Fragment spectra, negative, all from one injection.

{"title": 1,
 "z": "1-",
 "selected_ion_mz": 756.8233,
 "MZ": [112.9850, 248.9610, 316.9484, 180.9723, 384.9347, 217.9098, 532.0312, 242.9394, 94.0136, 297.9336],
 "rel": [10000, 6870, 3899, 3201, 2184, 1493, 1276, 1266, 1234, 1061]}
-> Likely salt cluster ion: C11H11O22Na8K2-. Estimated probability 0.86. RT = 56 s CE 25.

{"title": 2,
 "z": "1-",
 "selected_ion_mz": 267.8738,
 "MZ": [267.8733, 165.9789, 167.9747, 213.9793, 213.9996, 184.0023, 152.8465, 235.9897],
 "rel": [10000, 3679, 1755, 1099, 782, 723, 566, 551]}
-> Likely inorganic or metal-containing ion. Estimated probability 0.65. RT = 60 s CE 25.

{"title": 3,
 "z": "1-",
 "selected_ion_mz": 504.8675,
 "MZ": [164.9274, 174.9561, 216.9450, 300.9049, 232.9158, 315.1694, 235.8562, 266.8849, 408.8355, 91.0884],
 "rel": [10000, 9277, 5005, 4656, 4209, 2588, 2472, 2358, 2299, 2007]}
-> Likely inorganic or metal-containing ion. Estimated probability 0.80. RT = 148 s CE 25.

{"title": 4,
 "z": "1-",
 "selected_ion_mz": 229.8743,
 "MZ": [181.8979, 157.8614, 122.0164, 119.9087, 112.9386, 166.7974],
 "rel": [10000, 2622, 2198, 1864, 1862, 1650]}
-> Likely inorganic or metal-containing ion. Estimated probability 0.65. RT = 137 s CE 25.

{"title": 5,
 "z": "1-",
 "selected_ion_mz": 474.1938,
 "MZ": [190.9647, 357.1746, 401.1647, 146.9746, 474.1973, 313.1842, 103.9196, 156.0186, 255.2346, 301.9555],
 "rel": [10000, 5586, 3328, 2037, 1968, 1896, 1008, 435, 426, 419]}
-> Formula candidates: C20H32N3O8S-, score 0.14. RT = 181 s CE 25.

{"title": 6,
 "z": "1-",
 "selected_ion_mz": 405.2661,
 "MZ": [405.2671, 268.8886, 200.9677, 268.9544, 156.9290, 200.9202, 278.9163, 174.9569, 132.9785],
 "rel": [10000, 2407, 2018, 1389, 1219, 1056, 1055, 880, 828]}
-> Best ion formula, uncertain: C24H37O5-. The spectrum may be mixed. RT = 201 s CE 25.

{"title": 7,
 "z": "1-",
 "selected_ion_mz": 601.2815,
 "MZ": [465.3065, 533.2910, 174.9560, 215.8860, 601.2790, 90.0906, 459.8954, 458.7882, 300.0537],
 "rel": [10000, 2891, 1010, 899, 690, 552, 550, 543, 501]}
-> Formula candidates: C28H45N2O10S-, score 0.15. RT = 232 s CE 25.

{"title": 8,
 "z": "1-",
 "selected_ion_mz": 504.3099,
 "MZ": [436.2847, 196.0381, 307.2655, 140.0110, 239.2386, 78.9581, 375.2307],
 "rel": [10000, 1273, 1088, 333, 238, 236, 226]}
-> C25H47NO7P-; most likely C25H48NO7P as [M-H]-. No structure assigned. Class: Glycerophospholipids. Estimated probability 0.90. The spectrum may be mixed. RT = 133 s CE 25.
Peak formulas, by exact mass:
m/z 436.2847 C21H43NO6P- loss of C4H4O
m/z 307.2655 C20H35O2-
m/z 196.0381 C5H11NO5P-

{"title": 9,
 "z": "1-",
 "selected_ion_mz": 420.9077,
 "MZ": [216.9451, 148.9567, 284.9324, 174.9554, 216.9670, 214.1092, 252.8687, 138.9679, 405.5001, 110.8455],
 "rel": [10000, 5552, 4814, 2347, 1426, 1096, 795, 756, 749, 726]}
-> Likely inorganic or metal-containing ion. Estimated probability 0.80. RT = 167 s CE 25.

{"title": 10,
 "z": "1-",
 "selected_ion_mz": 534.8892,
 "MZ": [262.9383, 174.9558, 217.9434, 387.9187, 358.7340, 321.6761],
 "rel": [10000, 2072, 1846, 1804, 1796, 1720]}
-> Likely inorganic or metal-containing ion. Estimated probability 0.65. RT = 245 s CE 25.

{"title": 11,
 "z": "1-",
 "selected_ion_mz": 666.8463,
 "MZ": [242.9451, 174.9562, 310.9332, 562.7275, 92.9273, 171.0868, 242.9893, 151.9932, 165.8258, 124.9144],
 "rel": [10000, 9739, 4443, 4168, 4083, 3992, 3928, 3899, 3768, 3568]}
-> Likely inorganic or metal-containing ion. Estimated probability 0.65. The spectrum may be mixed. RT = 75 s CE 25.

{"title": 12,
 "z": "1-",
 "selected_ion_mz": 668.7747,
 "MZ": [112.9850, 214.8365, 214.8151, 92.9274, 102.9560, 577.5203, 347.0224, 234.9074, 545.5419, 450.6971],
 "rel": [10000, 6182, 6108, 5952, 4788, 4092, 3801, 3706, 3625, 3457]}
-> Likely inorganic or metal-containing ion. Estimated probability 0.65. RT = 60 s CE 25.

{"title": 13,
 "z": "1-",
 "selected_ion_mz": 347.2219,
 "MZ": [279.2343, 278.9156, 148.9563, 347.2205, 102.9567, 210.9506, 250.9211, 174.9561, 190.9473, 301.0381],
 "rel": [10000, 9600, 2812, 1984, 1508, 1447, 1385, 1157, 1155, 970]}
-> Best ion formula, uncertain: C19H32NaO4-. Another ion of the same compound would help confirm this. Some main peaks are unassigned, so the spectrum may be mixed. The spectrum may be mixed. RT = 202 s CE 25.

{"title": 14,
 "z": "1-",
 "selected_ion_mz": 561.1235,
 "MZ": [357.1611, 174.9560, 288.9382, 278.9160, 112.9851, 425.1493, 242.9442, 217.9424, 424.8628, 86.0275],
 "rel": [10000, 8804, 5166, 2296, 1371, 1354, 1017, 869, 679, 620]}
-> Likely inorganic or metal-containing ion. Estimated probability 0.65. RT = 174 s CE 25.

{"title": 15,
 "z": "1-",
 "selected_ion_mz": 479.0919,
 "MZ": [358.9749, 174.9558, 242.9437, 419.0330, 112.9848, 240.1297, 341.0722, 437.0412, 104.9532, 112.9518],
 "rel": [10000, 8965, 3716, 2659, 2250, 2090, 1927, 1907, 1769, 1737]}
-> Likely inorganic or metal-containing ion. A better scan would help confirm this. Estimated probability 0.78. RT = 57 s CE 25.

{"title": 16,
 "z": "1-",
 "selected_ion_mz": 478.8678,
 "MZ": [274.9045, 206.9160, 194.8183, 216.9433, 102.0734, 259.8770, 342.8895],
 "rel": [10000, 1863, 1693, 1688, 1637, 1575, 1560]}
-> Likely inorganic or metal-containing ion. Estimated probability 0.80. RT = 103 s CE 25.

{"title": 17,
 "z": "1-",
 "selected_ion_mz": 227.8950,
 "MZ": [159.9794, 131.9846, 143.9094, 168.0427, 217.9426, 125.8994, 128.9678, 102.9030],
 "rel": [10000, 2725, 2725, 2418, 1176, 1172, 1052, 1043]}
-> Likely inorganic or metal-containing ion. Estimated probability 0.80. RT = 221 s CE 25.

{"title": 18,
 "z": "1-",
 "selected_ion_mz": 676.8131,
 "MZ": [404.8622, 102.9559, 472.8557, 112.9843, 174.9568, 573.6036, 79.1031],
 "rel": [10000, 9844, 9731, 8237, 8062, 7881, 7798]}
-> Likely inorganic or metal-containing ion. Estimated probability 0.80. RT = 240 s CE 25.

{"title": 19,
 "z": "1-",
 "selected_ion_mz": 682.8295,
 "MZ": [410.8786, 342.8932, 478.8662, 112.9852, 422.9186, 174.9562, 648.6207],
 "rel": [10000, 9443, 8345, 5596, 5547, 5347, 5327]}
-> Likely inorganic or metal-containing ion. Estimated probability 0.80. RT = 211 s CE 25.

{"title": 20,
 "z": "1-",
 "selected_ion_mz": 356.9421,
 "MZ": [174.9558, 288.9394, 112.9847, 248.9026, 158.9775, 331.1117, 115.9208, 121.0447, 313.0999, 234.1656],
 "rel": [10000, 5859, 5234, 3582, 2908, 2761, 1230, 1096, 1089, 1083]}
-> Likely inorganic or metal-containing ion. Estimated probability 0.80. The spectrum may be mixed. RT = 215 s CE 25.

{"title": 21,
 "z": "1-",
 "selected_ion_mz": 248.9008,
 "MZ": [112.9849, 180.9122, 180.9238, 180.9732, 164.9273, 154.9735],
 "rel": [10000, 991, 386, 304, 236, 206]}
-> Likely inorganic or metal-containing ion. Estimated probability 0.80. The spectrum may be mixed. RT = 72 s CE 25.

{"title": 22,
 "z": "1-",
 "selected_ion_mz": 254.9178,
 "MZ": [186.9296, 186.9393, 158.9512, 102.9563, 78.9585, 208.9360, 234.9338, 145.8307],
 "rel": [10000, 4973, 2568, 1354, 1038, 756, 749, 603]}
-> Likely inorganic or metal-containing ion. Estimated probability 0.80. RT = 129 s CE 25.

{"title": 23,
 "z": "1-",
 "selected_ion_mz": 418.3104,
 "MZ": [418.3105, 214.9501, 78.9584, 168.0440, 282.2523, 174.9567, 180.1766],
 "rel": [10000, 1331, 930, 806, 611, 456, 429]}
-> Best ion formula, uncertain: C22H45NO4P-. Another ion of the same compound would help confirm this. RT = 124 s CE 25.

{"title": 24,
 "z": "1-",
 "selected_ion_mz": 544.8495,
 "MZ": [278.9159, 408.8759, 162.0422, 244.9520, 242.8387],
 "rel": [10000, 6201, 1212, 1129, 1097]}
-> Likely inorganic or metal-containing ion. Estimated probability 0.65. RT = 244 s CE 25.

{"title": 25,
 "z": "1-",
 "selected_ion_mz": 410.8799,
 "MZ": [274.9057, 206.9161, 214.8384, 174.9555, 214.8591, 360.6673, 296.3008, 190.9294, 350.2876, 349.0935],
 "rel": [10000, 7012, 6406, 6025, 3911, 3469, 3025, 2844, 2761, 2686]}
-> Likely inorganic or metal-containing ion. Estimated probability 0.65. The spectrum may be mixed. RT = 82 s CE 25.

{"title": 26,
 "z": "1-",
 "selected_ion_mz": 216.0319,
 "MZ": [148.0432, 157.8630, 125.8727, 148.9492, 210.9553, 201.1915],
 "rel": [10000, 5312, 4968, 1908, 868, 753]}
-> Likely inorganic or metal-containing ion. Estimated probability 0.65. RT = 63 s CE 25.

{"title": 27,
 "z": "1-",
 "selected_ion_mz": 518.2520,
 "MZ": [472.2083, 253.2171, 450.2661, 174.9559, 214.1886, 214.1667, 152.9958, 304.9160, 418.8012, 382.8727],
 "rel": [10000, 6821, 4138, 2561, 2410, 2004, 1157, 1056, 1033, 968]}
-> Tentatively the lipid LPE 16:1 (C21H42NO7P, [M-H+HCOONa]-). Another ion of the same compound would help confirm this. Estimated probability 0.59. RT = 96 s CE 25.
Peak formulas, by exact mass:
m/z 472.2083 C20H36NNaO8P- loss of C2H6O
m/z 253.2171 C16H29O2-

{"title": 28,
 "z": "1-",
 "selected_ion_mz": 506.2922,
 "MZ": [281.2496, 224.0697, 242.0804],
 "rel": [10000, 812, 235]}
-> Best ion formula, uncertain: C24H45NO8P-. Estimated probability 0.74. The spectrum may be mixed. RT = 122 s CE 25.
Peak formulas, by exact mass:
m/z 281.2496 C18H33O2-
m/z 224.0697 C7H15NO5P-

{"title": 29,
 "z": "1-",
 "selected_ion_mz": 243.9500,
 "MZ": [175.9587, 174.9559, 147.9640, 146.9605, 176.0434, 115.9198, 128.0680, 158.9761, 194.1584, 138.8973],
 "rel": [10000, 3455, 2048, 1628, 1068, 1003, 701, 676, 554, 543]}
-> Likely inorganic or metal-containing ion. Estimated probability 0.80. RT = 228 s CE 25.

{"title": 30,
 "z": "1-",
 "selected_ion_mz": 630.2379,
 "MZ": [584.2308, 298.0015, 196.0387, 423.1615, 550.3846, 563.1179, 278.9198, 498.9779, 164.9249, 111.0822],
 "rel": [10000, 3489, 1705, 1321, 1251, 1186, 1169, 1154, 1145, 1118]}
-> Precursor loses CH2O2 to 584.2308. RT = 94 s CE 25.

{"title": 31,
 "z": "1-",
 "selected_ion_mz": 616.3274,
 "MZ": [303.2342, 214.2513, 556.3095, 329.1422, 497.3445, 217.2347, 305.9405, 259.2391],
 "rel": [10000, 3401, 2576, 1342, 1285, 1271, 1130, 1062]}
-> C30H51NO10P-; most likely C29H50NO8P as [M+HCOO]-. No structure assigned. Class: Glycerophospholipids. A better scan would help confirm this. Estimated probability 0.91. RT = 90 s CE 25.
Peak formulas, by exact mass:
m/z 329.1422 C22H19NO2-•
m/z 303.2342 C20H31O2-
Possible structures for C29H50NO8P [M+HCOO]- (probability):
CCCCCC=CCC=CCC=CCC=CCCCC(=O)OC(COC=O)COP(=O)([O-])OCC[N+](C)(C)C (in silico) 0.10
CCCCCC=CCC=CCC=CCC=CCCCC(=O)OCC(COP(=O)([O-])OCC[N+](C)(C)C)OC=O (in silico) 0.03
other 0.87

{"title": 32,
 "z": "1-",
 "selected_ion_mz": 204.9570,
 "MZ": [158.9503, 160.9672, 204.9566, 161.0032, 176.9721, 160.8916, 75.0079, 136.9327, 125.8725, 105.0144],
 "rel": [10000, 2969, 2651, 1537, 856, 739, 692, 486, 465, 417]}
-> Likely inorganic or metal-containing ion. Estimated probability 0.80. RT = 92 s CE 25.

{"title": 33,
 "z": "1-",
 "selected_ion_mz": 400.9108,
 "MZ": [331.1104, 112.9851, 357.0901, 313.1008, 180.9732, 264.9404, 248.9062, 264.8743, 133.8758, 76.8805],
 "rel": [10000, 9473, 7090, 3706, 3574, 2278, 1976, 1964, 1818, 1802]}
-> Likely inorganic or metal-containing ion. Estimated probability 0.80. The spectrum may be mixed. RT = 196 s CE 25.

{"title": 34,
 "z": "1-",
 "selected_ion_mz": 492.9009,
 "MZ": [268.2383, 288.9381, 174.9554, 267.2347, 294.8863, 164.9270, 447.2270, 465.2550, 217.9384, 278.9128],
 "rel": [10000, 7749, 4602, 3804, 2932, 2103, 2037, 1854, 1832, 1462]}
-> Likely inorganic or metal-containing ion. Estimated probability 0.65. The spectrum may be mixed. RT = 103 s CE 25.

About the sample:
Sample origin: Homo sapiens
Mass spectrometer: ABI Sciex 6600 TripleTOF
Study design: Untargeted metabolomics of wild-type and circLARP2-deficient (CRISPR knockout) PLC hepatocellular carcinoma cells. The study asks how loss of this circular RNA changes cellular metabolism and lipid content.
Material: Cultured cells
Strain: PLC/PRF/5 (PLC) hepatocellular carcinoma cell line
Genotype: circLARP2 knockout
Sample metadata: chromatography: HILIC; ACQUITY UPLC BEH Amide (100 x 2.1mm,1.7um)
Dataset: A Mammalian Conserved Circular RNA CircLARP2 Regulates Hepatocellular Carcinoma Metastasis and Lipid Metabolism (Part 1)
